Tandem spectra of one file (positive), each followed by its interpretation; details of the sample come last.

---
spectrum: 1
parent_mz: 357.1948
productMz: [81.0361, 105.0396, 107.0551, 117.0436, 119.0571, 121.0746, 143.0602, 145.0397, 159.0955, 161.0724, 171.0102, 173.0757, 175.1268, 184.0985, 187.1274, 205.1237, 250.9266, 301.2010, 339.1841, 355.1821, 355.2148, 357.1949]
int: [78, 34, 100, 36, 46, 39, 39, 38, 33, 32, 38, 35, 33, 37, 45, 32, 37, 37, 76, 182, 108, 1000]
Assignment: Losses from the precursor: H2O to 339.1841. Small ions: 143.0602 C9H7N2+. tR 2.2 min.

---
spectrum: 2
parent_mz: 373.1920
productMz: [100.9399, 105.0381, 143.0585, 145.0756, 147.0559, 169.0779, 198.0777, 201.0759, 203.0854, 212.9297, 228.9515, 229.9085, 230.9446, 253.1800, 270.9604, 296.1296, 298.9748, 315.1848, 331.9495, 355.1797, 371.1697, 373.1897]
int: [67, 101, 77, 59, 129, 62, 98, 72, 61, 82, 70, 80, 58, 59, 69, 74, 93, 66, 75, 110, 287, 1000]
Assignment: Losses from the precursor: H2O to 355.1797. Small ions: 145.0756 C9H9N2+. tR 2.3 min.

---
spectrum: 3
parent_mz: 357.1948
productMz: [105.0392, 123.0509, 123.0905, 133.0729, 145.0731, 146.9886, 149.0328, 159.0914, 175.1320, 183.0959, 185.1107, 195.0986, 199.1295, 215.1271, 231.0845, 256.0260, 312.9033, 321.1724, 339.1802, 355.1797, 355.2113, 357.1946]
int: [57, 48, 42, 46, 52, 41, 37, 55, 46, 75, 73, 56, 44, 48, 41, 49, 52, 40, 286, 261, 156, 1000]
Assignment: Losses from the precursor: 2 H2O to 321.1724. Small ions: 159.0914 C10H11N2+. Often a marker: 159.0914 (tryptophan immonium); isomers are possible. tR 2.4 min.

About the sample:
Species: Lobophytum sp.
Instrument: maXis
Material: soft coral extract
Title: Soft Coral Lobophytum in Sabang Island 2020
Keywords: Soft Coral, Diterpene, Cembranoids
Accession: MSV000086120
